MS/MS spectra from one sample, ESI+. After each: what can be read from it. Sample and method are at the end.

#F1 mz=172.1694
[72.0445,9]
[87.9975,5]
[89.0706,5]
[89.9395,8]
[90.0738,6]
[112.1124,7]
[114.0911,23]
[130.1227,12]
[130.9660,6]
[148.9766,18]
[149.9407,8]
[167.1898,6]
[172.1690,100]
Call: Likely formula C10H21NO ([M+H]+, ion C10H22NO+). It comes off at 337 s.

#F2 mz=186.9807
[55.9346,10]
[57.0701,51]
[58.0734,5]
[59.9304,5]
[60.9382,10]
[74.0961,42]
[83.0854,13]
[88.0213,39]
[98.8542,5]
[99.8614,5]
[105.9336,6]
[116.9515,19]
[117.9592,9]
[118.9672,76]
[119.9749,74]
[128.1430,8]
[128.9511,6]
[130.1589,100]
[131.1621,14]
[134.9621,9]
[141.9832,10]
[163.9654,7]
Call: Reads as inorganic or metal-containing ion. This scan alone may not settle the call. It comes off at 341 s.

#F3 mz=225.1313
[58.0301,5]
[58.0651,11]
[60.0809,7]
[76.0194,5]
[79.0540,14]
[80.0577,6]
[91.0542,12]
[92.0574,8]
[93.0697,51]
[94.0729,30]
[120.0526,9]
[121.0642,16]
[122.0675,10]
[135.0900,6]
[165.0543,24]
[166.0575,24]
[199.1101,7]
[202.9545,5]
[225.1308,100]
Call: Neutral losses: C3H9N to 166.0575. Small ions: 93.0697 C7H9+, 91.0542 C7H7+, 79.0540 C6H7+, 60.0809 C3H10N+, 58.0651 C3H8N+. It comes off at 351 s.

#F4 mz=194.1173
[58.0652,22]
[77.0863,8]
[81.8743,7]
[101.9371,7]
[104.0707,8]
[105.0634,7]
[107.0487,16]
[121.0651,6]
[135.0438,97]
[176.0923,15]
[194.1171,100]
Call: Tentatively (4-carboxyphenyl)methyl-trimethylazanium, C[N+](C)(C)Cc1ccc(C(=O)O)cc1 (C11H16NO2, [M]+). It comes off at 354 s.
Chance of each structure for C11H16NO2 [M]+: 0.55 (4-carboxyphenyl)methyl-trimethylazanium, C[N+](C)(C)Cc1ccc(C(=O)O)cc1 | 0.06 (3-carboxyphenyl)methyl-trimethylazanium, C[N+](C)(C)Cc1cccc(C(=O)O)c1 | 0.39 other
Fragment ions: 58.0652 = C3H8N+ (C8H8O2 lost) | 104.0707 = C4H10NO2+ (C7H6 lost) | 107.0487 = C7H7O+ (C4H9NO lost) | 121.0651 = C8H9O+ (C3H7NO lost) | 135.0438 = C8H7O2+ (C3H9N lost) | 194.1171 = C11H16NO2+ precursor

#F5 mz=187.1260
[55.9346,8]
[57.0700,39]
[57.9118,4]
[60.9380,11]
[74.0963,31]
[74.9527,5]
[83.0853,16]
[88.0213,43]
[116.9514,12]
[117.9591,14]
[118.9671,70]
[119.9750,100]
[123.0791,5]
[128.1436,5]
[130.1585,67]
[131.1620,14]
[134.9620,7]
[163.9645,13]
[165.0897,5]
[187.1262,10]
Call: Best ion formula, uncertain: C9H19N2S+. The call may need more than this one scan. It comes off at 356 s.

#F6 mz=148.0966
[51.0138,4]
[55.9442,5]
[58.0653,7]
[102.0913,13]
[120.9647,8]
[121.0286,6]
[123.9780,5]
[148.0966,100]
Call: The ion is C6H14NO3+. It comes off at 356 s.

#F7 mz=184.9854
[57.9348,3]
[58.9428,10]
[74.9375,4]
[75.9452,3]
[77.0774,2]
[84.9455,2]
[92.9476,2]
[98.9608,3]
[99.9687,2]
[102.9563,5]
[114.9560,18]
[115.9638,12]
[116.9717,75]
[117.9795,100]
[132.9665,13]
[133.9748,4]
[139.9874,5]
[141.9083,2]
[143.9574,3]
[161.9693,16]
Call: Reads as inorganic or metal-containing ion. It comes off at 356 s.

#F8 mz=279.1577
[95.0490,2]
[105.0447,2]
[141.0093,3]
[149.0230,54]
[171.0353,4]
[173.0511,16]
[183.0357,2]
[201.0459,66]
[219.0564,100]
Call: The ion is C16H23O4+. It comes off at 358 s.

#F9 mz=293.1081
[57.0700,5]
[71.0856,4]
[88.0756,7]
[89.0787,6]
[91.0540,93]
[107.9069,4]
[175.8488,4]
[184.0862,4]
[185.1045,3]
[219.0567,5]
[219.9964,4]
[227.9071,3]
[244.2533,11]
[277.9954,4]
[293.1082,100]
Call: Likely Benzyldiphenylphosphine oxide, O=P(Cc1ccccc1)(c1ccccc1)c1ccccc1 (C19H17OP, [M+H]+). It comes off at 359 s.

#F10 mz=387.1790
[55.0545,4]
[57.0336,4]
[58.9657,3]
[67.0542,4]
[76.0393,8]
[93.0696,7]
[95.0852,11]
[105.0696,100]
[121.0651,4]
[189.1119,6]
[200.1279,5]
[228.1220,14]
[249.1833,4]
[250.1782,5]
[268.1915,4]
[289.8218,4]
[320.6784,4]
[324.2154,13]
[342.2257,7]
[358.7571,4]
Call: Tentatively Cc1ccc(C2OC3COC(c4ccc(C)cc4)OC3C(C(O)CO)O2)cc1 (C22H26O6, [M+H]+). It comes off at 362 s.
Chance of each structure for C22H26O6 [M+H]+: 0.59 Cc1ccc(C2OC3COC(c4ccc(C)cc4)OC3C(C(O)CO)O2)cc1 | 0.41 other
Fragment ions: 67.0542 = C5H7+ | 93.0696 = C7H9+ | 95.0852 = C7H11+ | 105.0696 = C8H9+ | 121.0651 = C8H9O+ | 189.1119 = C9H17O4+ (C13H10O2 lost)

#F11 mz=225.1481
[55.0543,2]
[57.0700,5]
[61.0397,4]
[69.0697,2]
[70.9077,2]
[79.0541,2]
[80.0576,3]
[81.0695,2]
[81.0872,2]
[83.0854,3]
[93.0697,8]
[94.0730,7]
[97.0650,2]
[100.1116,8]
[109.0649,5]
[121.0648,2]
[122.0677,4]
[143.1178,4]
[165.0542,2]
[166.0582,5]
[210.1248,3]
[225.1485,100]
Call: Likely formula C13H20O3 ([M+H]+, ion C13H21O3+). It comes off at 362 s.

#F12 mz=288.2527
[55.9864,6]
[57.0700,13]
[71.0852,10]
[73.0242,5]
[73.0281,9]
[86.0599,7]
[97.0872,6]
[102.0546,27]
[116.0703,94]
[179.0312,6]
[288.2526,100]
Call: Likely 2-(dodecylamino)-3-hydroxybutanoic acid, CCCCCCCCCCCCNC(C(=O)O)C(C)O or a close isomer (C16H33NO3, [M+H]+). It comes off at 362 s.
Chance of each structure for C16H33NO3 [M+H]+: 0.34 2-(dodecylamino)-3-hydroxybutanoic acid, CCCCCCCCCCCCNC(C(=O)O)C(C)O | 0.06 3-[2-hydroxydodecyl(methyl)amino]propanoic acid, CCCCCCCCCCC(O)CN(C)CCC(=O)O | 0.60 other
Fragment ions: 57.0700 = C4H9+ | 71.0852 = C5H11+ | 73.0281 = C3H5O2+ | 86.0599 = C4H8NO+ | 102.0546 = C4H8NO2+ (C12H26O lost) | 116.0703 = C5H10NO2+ (C11H24O lost) | 288.2526 = C16H34NO3+ precursor

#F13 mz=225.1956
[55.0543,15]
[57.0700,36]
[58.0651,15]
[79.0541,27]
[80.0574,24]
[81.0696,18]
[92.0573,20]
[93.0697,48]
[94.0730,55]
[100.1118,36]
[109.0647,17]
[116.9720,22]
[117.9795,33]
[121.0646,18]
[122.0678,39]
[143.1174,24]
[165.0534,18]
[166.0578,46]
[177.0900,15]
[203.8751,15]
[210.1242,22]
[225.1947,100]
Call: The ion is C13H25N2O+. It comes off at 363 s.

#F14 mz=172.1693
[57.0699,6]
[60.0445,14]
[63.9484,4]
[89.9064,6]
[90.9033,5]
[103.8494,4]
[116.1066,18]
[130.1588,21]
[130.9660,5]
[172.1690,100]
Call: Tentatively N,N-Dibutylacetamide, CCCCN(CCCC)C(C)=O (C10H21NO, [M+H]+). It comes off at 367 s.
Chance of each structure for C10H21NO [M+H]+: 0.69 N,N-Dibutylacetamide, CCCCN(CCCC)C(C)=O | 0.31 other
Fragment ions: 57.0699 = C4H9+ (C6H13NO lost) | 60.0445 = C2H6NO+ (C8H16 lost) | 116.1066 = C6H14NO+ (C4H8 lost) | 130.1588 = C8H20N+ (C2H2O lost) | 172.1690 = C10H22NO+ precursor

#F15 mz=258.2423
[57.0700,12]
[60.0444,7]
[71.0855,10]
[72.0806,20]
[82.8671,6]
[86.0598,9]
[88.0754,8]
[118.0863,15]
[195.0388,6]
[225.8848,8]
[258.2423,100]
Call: Tentatively CCCCCCCCC(C)NC(C(=O)O)C(C)C (C15H31NO2, [M+H]+). Class: Carboxylic acids and derivatives. It comes off at 370 s.
Chance of each structure for C15H31NO2 [M+H]+: 0.67 CCCCCCCCC(C)NC(C(=O)O)C(C)C | 0.33 other
Fragment ions: 57.0700 = C4H9+ | 60.0444 = C2H6NO+ (C13H26O lost) | 71.0855 = C5H11+ (C10H21NO2 lost) | 72.0806 = C4H10N+ (C11H22O2 lost) | 86.0598 = C4H8NO+ (C11H24O lost) | 88.0754 = C4H10NO+ (C11H22O lost) | 118.0863 = C5H12NO2+ (C10H20 lost) | 258.2423 = C15H32NO2+ precursor

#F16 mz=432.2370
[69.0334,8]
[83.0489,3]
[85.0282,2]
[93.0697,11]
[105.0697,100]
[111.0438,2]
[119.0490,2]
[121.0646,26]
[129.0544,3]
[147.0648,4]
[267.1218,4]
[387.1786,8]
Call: Best ion formula, uncertain: C24H34NO6+. It comes off at 371 s.
Fragment ions: 69.0334 = C4H5O+ | 93.0697 = C7H9+ | 105.0697 = C8H9+ | 121.0646 = C8H9O+ | 267.1218 = C14H19O5+ (C10H15NO lost) | 387.1786 = C22H27O6+ (C2H7N lost)

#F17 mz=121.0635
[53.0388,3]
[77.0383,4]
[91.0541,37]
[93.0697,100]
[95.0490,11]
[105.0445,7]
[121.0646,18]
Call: Neutral losses: CO to 93.0697, CH2O to 91.0541. Small ions: 105.0445 C6H5N2+, 95.0490 C6H7O+, 93.0697 C7H9+, 91.0541 C7H7+. It comes off at 372 s.

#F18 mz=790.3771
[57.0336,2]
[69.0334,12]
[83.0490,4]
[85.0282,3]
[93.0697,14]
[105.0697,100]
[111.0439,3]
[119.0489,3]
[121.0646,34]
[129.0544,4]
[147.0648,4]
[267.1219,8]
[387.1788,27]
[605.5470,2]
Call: Small ions: 121.0646 C8H9O+, 105.0697 C8H9+, 93.0697 C7H9+, 69.0334 C4H5O+. It comes off at 373 s.

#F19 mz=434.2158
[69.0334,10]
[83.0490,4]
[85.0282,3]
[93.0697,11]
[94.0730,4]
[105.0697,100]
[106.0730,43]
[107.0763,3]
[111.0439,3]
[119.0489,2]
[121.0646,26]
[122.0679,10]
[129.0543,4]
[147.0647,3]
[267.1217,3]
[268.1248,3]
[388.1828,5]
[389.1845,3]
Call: Small ions: 121.0646 C8H9O+, 105.0697 C8H9+, 93.0697 C7H9+, 69.0334 C4H5O+. It comes off at 373 s.

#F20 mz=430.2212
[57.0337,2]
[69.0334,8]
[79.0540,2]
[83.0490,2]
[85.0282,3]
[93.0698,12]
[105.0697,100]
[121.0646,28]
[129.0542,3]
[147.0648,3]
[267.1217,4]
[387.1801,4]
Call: Tentative formulas, best first: C24H32NO6+ (score 0.84, explains 93%). Under C24H32NO6+: fragment formulas: 121.0646 C8H9O+, 105.0697 C8H9+, 93.0698 C7H9+, 69.0334 C4H5O+. It comes off at 373 s.

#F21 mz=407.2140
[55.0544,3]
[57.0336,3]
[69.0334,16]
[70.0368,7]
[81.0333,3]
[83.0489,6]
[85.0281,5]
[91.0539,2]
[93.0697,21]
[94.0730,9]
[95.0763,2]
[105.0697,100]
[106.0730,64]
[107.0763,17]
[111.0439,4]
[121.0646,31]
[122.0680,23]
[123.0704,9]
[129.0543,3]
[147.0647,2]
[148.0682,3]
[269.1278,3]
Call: Small ions: 121.0646 C8H9O+, 105.0697 C8H9+, 93.0697 C7H9+, 85.0281 C4H5O2+, 83.0489 C5H7O+, 69.0334 C4H5O+. Tentative formulas, best first: C16H31N4O8+ (score 0.12, explains 76%). It comes off at 373 s.

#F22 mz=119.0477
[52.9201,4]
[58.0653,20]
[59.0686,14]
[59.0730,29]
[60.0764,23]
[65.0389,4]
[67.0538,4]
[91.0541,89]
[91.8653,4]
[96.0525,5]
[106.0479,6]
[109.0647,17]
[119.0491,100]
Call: Likely formula C8H6O ([M+H]+, ion C8H7O+). It comes off at 373 s.

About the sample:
Species: Homo sapiens
Instrument: Q Exactive
Clinical group: cystic fibrosis
Title: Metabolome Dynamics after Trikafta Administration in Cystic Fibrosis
